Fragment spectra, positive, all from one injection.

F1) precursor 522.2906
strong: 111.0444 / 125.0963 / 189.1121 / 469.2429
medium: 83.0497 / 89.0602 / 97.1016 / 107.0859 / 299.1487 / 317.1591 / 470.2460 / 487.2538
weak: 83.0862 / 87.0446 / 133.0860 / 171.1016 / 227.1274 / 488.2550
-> C24H44NO11+; most likely C24H40O11 as [M+NH4]+. No structure assigned. Confidence 0.79. RT 3.9 min.
Peaks:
  83.0497 C5H7O+
  83.0862 C6H11+
  87.0446 C4H7O2+
  89.0602 C4H9O2+
  97.1016 C7H13+
  107.0859 C8H11+
  111.0444 C6H7O2+
  125.0963 C8H13O+
  133.0860 C6H13O3+
  171.1016 C9H15O3+
  189.1121 C9H17O4+
  227.1274 C12H19O4+
  299.1487 C15H23O6+
  317.1591 C15H25O7+
  469.2429 C24H37O9+ (loss of 2 H2O + NH3)
  487.2538 C24H39O10+ (loss of H2O + NH3)

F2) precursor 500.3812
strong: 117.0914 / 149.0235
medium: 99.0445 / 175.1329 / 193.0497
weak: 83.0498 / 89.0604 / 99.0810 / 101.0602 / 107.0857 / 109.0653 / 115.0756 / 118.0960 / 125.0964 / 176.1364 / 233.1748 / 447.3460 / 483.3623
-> Tentative composition C24H54NO9+. A better scan would help confirm this. Confidence 0.66. RT 3.9 min.
Possible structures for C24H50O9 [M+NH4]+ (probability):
  PPG (8), CC(O)COC(C)COC(C)COC(C)COC(C)COC(C)COC(C)COC(C)CO, p=0.14
  CC(O)COC(C)COC(C)COC(C)COCC(C)OCC(C)OCC(C)OCC(C)O, p=0.03
  something else, p=0.83
Peaks:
  83.0498 C5H7O+
  89.0604 C4H9O2+
  99.0445 C5H7O2+
  99.0810 C6H11O+
  101.0602 C5H9O2+
  107.0857 C8H11+
  109.0653 C7H9O+
  115.0756 C6H11O2+
  117.0914 C6H13O2+
  125.0964 C8H13O+
  149.0235 C8H5O3+
  175.1329 C9H19O3+
  233.1748 C12H25O4+

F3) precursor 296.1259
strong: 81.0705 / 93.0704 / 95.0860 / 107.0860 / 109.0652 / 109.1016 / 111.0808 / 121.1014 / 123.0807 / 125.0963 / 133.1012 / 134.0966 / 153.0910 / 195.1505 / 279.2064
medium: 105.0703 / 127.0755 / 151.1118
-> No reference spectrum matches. Formula: undetermined. Small ions: 151.1118 C10H15O+, 134.0966 C9H12N+, 133.1012 C10H13+, 127.0755 C7H11O2+, 125.0963 C8H13O+, 123.0807 C8H11O+, 121.1014 C9H13+, 111.0808 C7H11O+, 109.1016 C8H13+, 109.0652 C7H9O+, 107.0860 C8H11+, 105.0703 C8H9+, 95.0860 C7H11+, 93.0704 C7H9+, 81.0705 C6H9+. RT 3.9 min.

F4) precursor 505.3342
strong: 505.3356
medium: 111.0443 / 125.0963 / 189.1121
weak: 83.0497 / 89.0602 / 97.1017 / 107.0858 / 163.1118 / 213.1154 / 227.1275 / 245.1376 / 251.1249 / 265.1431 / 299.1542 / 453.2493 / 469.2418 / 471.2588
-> Tentative composition C24H50NaO9+. This ion alone may not settle the call. Confidence 0.66. RT 3.9 min.
Peaks:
  83.0497 C5H7O+
  89.0602 C4H9O2+
  97.1017 C7H13+
  107.0858 C8H11+
  111.0443 C6H7O2+
  125.0963 C8H13O+
  163.1118 C11H15O+
  189.1121 C9H17O4+
  227.1275 C12H19O4+
  245.1376 C12H21O5+
  265.1431 C15H21O4+
  505.3356 precursor

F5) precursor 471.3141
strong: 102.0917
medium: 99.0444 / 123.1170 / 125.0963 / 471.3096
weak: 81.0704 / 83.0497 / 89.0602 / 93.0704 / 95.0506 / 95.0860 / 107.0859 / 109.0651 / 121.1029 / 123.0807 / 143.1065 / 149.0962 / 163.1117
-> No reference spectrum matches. Formula: undetermined. Small ions: 163.1117 C11H15O+, 149.0962 C10H13O+, 143.1065 C8H15O2+, 125.0963 C8H13O+, 123.1170 C9H15+, 123.0807 C8H11O+, 109.0651 C7H9O+, 107.0859 C8H11+, 102.0917 C5H12NO+, 99.0444 C5H7O2+, 95.0860 C7H11+, 93.0704 C7H9+, 89.0602 C4H9O2+, 83.0497 C5H7O+, 81.0704 C6H9+. RT 3.9 min.

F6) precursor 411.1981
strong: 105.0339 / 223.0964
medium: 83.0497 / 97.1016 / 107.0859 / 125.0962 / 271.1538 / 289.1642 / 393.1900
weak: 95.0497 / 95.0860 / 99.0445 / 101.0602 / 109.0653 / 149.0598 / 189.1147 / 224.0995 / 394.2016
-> Tentative composition C19H32NaO8+. This spectrum alone may not be enough to confirm it. Confidence 0.69. RT 4.0 min.
Peaks:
  83.0497 C5H7O+
  95.0497 C6H7O+
  95.0860 C7H11+
  97.1016 C7H13+
  99.0445 C5H7O2+
  101.0602 C5H9O2+
  105.0339 C7H5O+
  107.0859 C8H11+
  109.0653 C7H9O+
  125.0962 C8H13O+
  149.0598 C9H9O2+
  223.0964 C12H15O4+
  271.1538 C14H23O5+
  289.1642 C14H25O6+
  393.1900 C19H30NaO7+ (loss of H2O)

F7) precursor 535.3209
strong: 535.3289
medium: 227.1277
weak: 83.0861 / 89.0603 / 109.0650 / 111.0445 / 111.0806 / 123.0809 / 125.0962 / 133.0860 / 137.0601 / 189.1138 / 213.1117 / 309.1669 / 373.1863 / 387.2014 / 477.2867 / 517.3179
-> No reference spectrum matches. Formula: undetermined. Small ions: 137.0601 C8H9O2+, 133.0860 C6H13O3+, 125.0962 C8H13O+, 123.0809 C8H11O+, 111.0806 C7H11O+, 111.0445 C6H7O2+, 109.0650 C7H9O+, 89.0603 C4H9O2+, 83.0861 C6H11+. Commonly read as 133.0860 (polyethylene glycol unit), 89.0603 (polyethylene glycol unit), though other structures fit. RT 4.0 min.

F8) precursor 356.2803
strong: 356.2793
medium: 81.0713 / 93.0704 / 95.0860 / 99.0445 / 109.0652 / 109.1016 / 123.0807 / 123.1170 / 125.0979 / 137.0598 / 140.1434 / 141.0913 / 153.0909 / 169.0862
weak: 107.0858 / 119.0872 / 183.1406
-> C20H38NO4+; most likely C20H37NO4 as [M+H]+. No structure assigned. A better scan would help confirm this. Confidence 0.79. RT 4.0 min.
Possible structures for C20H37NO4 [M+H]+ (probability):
  COC(=O)CCCCCCCCC(=O)OC1CC(C)(C)NC(C)(C)C1 (in silico), p=0.14
  something else, p=0.86
Peaks:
  93.0704 C7H9+
  95.0860 C7H11+
  99.0445 C5H7O2+
  107.0858 C8H11+
  109.0652 C7H9O+
  109.1016 C8H13+
  123.0807 C8H11O+
  123.1170 C9H15+
  137.0598 C8H9O2+
  140.1434 C9H18N+
  141.0913 C8H13O2+
  153.0909 C9H13O2+
  169.0862 C9H13O3+
  356.2793 precursor

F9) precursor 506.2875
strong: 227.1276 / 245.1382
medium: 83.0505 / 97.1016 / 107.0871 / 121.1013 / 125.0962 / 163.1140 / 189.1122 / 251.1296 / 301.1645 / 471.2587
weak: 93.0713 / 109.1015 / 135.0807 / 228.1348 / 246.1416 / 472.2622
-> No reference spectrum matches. Formula: undetermined. Small ions: 135.0807 C9H11O+, 125.0962 C8H13O+, 121.1013 C9H13+, 109.1015 C8H13+, 97.1016 C7H13+. RT 4.0 min.

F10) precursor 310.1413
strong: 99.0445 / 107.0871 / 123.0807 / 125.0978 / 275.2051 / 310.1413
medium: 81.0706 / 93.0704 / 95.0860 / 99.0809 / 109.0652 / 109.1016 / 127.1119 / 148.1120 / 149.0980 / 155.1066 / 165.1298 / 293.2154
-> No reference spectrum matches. Formula: undetermined. Small ions: 155.1066 C9H15O2+, 148.1120 C10H14N+, 127.1119 C8H15O+, 123.0807 C8H11O+, 109.1016 C8H13+, 109.0652 C7H9O+, 99.0809 C6H11O+, 99.0445 C5H7O2+, 95.0860 C7H11+, 93.0704 C7H9+, 81.0706 C6H9+. RT 4.0 min.

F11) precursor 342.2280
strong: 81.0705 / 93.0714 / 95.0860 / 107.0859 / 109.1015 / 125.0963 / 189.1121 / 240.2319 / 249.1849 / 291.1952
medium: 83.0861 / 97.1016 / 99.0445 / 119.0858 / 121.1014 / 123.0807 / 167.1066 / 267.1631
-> Tentative composition C18H32NO5+. Confidence 0.74. RT 4.1 min.
Peaks:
  81.0705 C6H9+
  83.0861 C6H11+
  95.0860 C7H11+
  97.1016 C7H13+
  99.0445 C5H7O2+
  107.0859 C8H11+
  109.1015 C8H13+
  119.0858 C9H11+
  121.1014 C9H13+
  123.0807 C8H11O+
  125.0963 C8H13O+
  167.1066 C10H15O2+
  189.1121 C9H17O4+
  240.2319 C15H30NO+
  249.1849 C16H25O2+ (loss of C2H7NO3)

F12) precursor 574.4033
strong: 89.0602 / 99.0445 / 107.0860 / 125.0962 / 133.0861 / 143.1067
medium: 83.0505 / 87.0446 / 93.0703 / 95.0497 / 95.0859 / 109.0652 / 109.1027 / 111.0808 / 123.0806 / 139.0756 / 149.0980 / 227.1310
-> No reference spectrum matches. Formula: undetermined. Small ions: 143.1067 C8H15O2+, 139.0756 C8H11O2+, 133.0861 C6H13O3+, 125.0962 C8H13O+, 123.0806 C8H11O+, 111.0808 C7H11O+, 109.0652 C7H9O+, 107.0860 C8H11+, 99.0445 C5H7O2+, 95.0859 C7H11+, 95.0497 C6H7O+, 93.0703 C7H9+, 89.0602 C4H9O2+, 87.0446 C4H7O2+. Commonly read as 133.0861 (polyethylene glycol unit), 89.0602 (polyethylene glycol unit), though other structures fit. RT 4.2 min.

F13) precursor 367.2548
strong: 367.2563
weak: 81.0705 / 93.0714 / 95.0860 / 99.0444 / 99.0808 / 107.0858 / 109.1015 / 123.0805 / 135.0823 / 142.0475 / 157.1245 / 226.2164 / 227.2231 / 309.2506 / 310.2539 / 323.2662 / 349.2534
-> Tentatively CCCCCCCCCCCC(=O)NCCN(CCO)CC(=O)O or a related isomer (C18H36N2O4, [M+Na]+). Confidence 0.59. RT 4.2 min.
Possible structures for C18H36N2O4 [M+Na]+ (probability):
  CCCCCCCCCCCC(=O)NCCN(CCO)CC(=O)O, p=0.59
  something else, p=0.41
Peaks:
  81.0705 C6H9+
  95.0860 C7H11+
  99.0444 C5H7O2+
  99.0808 C6H11O+
  107.0858 C8H11+
  109.1015 C8H13+
  123.0805 C8H11O+
  142.0475 C4H9NNaO3+
  226.2164 C14H28NO+
  309.2506 C16H34N2NaO2+ (loss of C2H2O2)
  323.2662 C17H36N2NaO2+ (loss of CO2)
  367.2563 precursor

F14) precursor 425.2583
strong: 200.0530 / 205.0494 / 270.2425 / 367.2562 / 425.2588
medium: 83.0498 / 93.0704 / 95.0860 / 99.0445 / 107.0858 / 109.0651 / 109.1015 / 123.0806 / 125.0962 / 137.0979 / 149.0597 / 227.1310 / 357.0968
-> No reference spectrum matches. Formula: undetermined. Small ions: 125.0962 C8H13O+, 123.0806 C8H11O+, 109.1015 C8H13+, 109.0651 C7H9O+, 107.0858 C8H11+, 99.0445 C5H7O2+, 95.0860 C7H11+, 93.0704 C7H9+, 83.0498 C5H7O+. RT 4.2 min.

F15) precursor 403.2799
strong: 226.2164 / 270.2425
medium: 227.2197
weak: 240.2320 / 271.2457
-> Tentative composition C20H39N2O6+. Class: Carboxylic acids and derivatives. Confidence 0.67. RT 4.2 min.
Possible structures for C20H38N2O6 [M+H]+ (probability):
  CCCCCCCCCCCC(=O)N(CCO)CCN(CC(=O)O)CC(=O)O, p=0.28
  CCCCCCCCCCCC(=O)NCCN(CCOCC(=O)O)CC(=O)O, p=0.10
  something else, p=0.62
Peaks:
  226.2164 C14H28NO+
  270.2425 C16H32NO2+

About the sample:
Organism: Homo sapiens
MS platform: Q Exactive
Preparation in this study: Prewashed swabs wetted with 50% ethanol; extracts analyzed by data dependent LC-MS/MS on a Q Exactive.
Material: skin and surface swab
Extract: 50% ethanol swab
Data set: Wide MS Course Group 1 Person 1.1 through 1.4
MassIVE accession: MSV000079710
